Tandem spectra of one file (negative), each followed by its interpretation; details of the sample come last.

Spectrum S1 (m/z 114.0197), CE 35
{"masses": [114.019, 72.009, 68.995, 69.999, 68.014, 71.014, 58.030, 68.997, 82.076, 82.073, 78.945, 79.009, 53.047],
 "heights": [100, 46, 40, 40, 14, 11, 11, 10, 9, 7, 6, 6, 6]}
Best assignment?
The ion is C4H4NO3-. Observed at 700 s.

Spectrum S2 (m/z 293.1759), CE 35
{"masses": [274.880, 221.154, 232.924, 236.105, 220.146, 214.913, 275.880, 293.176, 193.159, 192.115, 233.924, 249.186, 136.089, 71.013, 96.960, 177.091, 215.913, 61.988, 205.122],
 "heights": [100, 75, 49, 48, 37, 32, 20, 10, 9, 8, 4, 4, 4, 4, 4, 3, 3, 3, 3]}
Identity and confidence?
C17H25O4-; most likely C17H26O4 as [M-H]-. No structure assigned. Much of the strong signal is not assigned to this ion. The spectrum may be mixed. Observed at 762 s.

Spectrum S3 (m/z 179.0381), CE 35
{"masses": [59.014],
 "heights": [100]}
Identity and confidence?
Tentative composition C6H11O4S-. Observed at 849 s.
Annotated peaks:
- m/z 59.014 C2H3O2-

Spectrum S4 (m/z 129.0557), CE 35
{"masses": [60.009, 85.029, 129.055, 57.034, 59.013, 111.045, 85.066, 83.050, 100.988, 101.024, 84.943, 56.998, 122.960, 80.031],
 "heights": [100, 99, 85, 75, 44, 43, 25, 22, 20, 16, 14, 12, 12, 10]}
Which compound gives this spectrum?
The ion is C6H9O3-. The spectrum may be mixed. Observed at 892 s.
Annotated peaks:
- m/z 129.055 C6H9O3- precursor
- m/z 111.045 C6H7O2- loss of H2O
- m/z 101.024 C4H5O3- loss of C2H4
- m/z 85.066 C5H9O- loss of CO2
- m/z 85.029 C4H5O2- loss of C2H4O
- m/z 83.050 C5H7O- loss of CH2O2
- m/z 59.013 C2H3O2- loss of C4H6O
- m/z 57.034 C3H5O- loss of C3H4O2
- m/z 56.998 C2HO2- loss of C4H8O

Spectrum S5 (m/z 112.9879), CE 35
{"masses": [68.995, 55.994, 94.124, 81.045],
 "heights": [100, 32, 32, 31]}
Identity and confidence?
C4HO4-; most likely C4H2O4 as [M-H]-. No structure assigned. Observed at 900 s.

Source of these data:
Species: Homo sapiens
Mass spectrometer: Thermo Orbitrap Fusion Lumos Tribrid
Clinical group: leukemia
Material: pre-infusion CD19 CAR-T cells
Method: HILIC negative mode
Run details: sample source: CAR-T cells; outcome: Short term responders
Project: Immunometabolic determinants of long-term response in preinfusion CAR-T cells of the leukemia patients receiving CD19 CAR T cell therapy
